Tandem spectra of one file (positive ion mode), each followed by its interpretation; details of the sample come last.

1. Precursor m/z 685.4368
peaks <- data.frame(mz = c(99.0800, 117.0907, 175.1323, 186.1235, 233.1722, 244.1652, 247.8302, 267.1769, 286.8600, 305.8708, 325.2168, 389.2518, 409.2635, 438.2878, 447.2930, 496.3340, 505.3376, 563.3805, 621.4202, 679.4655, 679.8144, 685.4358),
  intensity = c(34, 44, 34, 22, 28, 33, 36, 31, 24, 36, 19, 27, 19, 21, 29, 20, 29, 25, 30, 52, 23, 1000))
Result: Best ion formula, uncertain: C42H63NaO4P+. This ion alone may not settle the call. tR 615 s.

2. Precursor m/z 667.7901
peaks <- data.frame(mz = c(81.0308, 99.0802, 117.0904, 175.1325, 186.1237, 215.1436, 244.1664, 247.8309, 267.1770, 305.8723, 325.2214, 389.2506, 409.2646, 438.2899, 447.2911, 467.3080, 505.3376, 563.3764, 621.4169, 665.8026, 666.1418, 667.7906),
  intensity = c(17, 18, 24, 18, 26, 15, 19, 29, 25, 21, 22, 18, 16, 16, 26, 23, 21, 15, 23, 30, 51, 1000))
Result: Likely inorganic or metal-containing ion. A better scan would help confirm this. Estimated probability 0.78. tR 602 s.

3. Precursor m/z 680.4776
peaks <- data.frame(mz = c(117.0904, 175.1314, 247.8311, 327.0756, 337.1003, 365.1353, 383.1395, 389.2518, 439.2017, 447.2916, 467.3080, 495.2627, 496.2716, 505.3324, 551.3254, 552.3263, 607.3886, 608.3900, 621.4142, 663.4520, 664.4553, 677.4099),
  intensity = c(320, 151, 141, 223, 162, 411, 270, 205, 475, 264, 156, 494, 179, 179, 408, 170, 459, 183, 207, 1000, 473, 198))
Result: Best ion formula, uncertain: C42H67NO4P+. Estimated probability 0.58. tR 617 s.
Fragment ions: 327.0756: C18H16O4P+; 383.1395: C22H24O4P+; 439.2017: C26H32O4P+; 447.2916: C26H42NO3P+•; 495.2627: C30H40O4P+; 496.2716: C30H41O4P+•; 551.3254: C34H48O4P+; 607.3886: C38H56O4P+ loss of C4H11N; 663.4520: C42H64O4P+ loss of NH3

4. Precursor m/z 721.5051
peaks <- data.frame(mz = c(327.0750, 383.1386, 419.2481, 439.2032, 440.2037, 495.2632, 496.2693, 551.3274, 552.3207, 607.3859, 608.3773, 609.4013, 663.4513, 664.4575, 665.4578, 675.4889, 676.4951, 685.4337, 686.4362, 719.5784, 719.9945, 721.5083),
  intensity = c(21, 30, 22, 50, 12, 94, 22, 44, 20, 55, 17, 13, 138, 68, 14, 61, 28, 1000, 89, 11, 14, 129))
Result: Best ion formula, uncertain: C44H70N2O4P+. This ion alone may not settle the call. Much of the strong signal is not assigned to this ion. tR 617 s.

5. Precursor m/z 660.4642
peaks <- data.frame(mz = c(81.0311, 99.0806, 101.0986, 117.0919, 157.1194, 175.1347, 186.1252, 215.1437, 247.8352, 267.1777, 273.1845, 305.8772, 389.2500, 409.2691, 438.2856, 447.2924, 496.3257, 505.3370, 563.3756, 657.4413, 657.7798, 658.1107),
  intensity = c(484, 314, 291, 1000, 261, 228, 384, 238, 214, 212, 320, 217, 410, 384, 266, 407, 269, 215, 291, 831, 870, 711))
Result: Low-mass fragments fit 99.0806 C6H11O+. No formula scored well. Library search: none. tR 598 s.

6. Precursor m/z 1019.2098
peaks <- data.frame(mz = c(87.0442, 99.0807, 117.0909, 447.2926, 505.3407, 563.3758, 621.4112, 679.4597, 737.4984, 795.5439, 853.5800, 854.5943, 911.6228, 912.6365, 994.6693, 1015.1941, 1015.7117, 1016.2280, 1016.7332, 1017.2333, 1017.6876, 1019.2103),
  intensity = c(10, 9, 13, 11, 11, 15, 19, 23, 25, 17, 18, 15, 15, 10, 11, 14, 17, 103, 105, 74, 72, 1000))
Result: Low-mass fragments fit 99.0807 C6H11O+, 87.0442 C4H7O2+. No formula scored well. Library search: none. tR 621 s.

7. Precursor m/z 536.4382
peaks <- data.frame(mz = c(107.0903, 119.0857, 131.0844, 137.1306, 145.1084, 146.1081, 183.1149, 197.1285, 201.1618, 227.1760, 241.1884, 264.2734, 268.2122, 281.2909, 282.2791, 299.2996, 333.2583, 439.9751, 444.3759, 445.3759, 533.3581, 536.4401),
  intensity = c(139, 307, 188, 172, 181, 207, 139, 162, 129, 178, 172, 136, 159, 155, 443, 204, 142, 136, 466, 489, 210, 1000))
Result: Losses from the precursor: C3H9NO2 to 445.3759. Low-mass fragments fit 119.0857 C9H11+. No formula scored well. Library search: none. tR 602 s.

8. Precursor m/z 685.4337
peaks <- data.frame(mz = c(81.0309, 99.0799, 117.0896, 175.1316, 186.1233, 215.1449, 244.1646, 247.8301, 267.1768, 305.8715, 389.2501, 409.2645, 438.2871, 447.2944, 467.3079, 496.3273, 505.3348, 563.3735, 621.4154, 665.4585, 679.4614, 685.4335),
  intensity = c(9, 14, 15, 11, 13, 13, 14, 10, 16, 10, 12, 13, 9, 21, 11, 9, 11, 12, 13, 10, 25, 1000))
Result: Best ion formula, uncertain: C42H63NaO4P+. This ion alone may not settle the call. tR 617 s.

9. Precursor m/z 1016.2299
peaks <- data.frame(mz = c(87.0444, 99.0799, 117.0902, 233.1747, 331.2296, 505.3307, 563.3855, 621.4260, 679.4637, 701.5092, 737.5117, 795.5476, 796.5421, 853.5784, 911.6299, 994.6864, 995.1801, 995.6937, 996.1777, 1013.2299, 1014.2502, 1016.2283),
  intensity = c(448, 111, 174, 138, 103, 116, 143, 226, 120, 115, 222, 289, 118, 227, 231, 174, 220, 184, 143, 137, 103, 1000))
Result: Low-mass fragments fit 87.0444 C4H7O2+. No formula scored well. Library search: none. tR 614 s.

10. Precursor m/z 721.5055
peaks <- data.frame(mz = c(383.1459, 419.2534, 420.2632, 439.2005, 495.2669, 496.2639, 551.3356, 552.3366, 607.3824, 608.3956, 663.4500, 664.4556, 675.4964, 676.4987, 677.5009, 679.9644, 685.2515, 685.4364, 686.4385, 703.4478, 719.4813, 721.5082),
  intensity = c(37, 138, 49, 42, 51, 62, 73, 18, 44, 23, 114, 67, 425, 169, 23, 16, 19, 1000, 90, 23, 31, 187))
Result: Best ion formula, uncertain: C44H70N2O4P+. This ion alone may not settle the call. tR 615 s.

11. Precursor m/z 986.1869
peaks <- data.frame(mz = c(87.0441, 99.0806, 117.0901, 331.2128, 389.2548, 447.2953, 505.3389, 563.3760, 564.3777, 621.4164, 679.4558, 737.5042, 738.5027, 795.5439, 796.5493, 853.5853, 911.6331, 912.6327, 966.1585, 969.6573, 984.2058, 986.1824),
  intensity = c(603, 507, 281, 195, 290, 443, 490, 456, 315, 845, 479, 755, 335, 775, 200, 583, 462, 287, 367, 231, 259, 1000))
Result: Low-mass fragments fit 99.0806 C6H11O+, 87.0441 C4H7O2+. No formula scored well. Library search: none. tR 601 s.

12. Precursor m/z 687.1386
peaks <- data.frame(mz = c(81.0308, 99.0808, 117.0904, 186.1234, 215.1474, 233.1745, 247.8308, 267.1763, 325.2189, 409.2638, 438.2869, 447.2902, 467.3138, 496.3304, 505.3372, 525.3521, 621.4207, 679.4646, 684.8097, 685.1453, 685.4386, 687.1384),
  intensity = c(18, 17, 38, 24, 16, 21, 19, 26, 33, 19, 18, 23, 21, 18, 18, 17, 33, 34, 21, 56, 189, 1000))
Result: Low-mass fragments fit 99.0808 C6H11O+. No formula scored well. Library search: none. tR 614 s.

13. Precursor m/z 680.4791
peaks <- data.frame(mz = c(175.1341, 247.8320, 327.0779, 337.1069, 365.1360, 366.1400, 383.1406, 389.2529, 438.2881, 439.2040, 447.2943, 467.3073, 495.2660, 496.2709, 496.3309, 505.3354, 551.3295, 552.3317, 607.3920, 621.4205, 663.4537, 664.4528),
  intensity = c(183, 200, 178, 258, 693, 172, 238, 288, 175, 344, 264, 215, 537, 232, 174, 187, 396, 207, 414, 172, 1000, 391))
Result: [M+NH4]+ of C42H63O4P, probably Tris(2,4-di-tert-butylphenyl)phosphate, CC(C)(C)c1ccc(OP(=O)(Oc2ccc(C(C)(C)C)cc2C(C)(C)C)Oc2ccc(C(C)(C)C)cc2C(C)(C)C)c(C(C)(C)C)c1. Estimated probability 0.73. tR 618 s.
Fragment ions: 175.1341: C12H17N+•; 383.1406: C22H24O4P+; 438.2881: C25H43O4P+•; 439.2040: C26H32O4P+; 495.2660: C30H40O4P+; 551.3295: C34H48O4P+; 552.3317: C34H49O4P+•; 607.3920: C38H56O4P+ loss of C4H11N; 663.4537: C42H64O4P+ loss of NH3
Candidates for C42H63O4P [M+NH4]+, with the chance of each: Tris(2,4-di-tert-butylphenyl)phosphate, CC(C)(C)c1ccc(OP(=O)(Oc2ccc(C(C)(C)C)cc2C(C)(C)C)Oc2ccc(C(C)(C)C)cc2C(C)(C)C)c(C(C)(C)C)c1: 0.73; none of these: 0.27

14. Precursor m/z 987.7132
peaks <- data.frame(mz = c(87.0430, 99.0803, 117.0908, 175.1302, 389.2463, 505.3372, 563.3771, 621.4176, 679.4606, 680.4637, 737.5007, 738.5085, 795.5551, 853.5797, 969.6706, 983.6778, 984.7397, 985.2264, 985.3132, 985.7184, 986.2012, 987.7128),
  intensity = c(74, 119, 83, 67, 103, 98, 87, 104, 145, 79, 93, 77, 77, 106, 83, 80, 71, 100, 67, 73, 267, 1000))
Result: Low-mass fragments fit 87.0430 C4H7O2+. No formula scored well. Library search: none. tR 596 s.

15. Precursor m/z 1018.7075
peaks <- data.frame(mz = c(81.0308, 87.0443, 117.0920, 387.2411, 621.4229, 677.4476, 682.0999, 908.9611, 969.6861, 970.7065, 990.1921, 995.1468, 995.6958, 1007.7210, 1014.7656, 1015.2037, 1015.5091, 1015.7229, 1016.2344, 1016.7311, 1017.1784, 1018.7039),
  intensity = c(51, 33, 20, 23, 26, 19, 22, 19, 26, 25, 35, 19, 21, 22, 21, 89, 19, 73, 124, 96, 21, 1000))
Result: Losses from the precursor: CH4S to 970.7065. Low-mass fragments fit 87.0443 C4H7O2+. No formula scored well. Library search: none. tR 609 s.

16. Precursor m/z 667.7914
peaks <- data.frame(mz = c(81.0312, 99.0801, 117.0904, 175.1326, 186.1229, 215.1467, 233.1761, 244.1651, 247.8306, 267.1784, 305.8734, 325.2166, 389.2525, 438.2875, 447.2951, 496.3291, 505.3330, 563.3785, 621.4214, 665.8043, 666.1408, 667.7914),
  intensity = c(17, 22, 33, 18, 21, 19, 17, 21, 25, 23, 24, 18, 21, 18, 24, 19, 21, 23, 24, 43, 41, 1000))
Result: Likely inorganic or metal-containing ion. A better scan would help confirm this. Estimated probability 0.78. tR 603 s.

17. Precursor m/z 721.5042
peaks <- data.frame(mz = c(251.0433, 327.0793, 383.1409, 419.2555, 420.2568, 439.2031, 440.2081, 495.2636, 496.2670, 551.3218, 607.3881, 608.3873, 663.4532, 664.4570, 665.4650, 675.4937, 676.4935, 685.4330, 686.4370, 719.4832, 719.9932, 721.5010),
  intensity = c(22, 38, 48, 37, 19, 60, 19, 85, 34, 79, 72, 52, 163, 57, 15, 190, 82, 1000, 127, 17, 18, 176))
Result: Best ion formula, uncertain: C44H70N2O4P+. This ion alone may not settle the call. Much of the strong signal is not assigned to this ion. tR 616 s.

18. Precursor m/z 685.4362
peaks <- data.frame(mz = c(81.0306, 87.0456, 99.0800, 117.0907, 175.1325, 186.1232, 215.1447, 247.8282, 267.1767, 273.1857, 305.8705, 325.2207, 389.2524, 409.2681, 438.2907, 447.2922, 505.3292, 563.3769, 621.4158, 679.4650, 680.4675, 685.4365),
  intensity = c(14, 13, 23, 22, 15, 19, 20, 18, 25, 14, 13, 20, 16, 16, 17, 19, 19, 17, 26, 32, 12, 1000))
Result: Best ion formula, uncertain: C42H63NaO4P+. This ion alone may not settle the call. tR 618 s.

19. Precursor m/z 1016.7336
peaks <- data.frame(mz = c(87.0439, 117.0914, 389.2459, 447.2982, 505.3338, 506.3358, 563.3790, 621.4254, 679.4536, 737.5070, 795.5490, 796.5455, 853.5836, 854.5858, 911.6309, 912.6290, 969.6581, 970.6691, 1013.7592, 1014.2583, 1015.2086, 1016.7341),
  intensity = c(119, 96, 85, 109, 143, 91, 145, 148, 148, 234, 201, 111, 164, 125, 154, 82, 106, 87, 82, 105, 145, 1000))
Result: Low-mass fragments fit 117.0914 C6H13O2+, 87.0439 C4H7O2+. No formula scored well. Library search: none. tR 619 s.

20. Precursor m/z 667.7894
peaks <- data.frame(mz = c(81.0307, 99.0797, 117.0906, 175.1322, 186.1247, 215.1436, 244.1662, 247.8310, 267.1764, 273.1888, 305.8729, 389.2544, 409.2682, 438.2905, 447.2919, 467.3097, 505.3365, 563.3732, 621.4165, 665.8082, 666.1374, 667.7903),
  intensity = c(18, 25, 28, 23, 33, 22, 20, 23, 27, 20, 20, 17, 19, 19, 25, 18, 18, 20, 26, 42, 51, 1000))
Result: Likely inorganic or metal-containing ion. A better scan would help confirm this. Estimated probability 0.78. tR 601 s.

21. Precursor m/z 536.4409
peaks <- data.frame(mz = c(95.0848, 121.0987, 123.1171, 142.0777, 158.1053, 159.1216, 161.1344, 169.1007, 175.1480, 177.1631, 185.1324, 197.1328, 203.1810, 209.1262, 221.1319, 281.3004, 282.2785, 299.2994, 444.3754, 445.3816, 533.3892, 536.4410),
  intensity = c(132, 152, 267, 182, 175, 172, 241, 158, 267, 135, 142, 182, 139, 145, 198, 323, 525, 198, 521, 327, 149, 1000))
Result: Low-mass fragments fit 169.1007 C13H13+, 123.1171 C9H15+, 95.0848 C7H11+. No formula scored well. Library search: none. tR 603 s.

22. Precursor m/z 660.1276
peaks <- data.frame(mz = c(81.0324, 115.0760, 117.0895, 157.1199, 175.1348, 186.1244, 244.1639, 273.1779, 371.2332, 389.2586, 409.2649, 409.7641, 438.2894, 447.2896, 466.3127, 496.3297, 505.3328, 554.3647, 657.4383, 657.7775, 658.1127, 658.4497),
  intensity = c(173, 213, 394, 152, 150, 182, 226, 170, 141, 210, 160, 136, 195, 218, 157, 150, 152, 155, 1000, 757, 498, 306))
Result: Low-mass fragments fit 115.0760 C6H11O2+. No formula scored well. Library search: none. tR 597 s.

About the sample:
Organism or sample type: Homo sapiens
Mass spectrometer: maXis
Material: feces
Dataset: Danone fermentation study
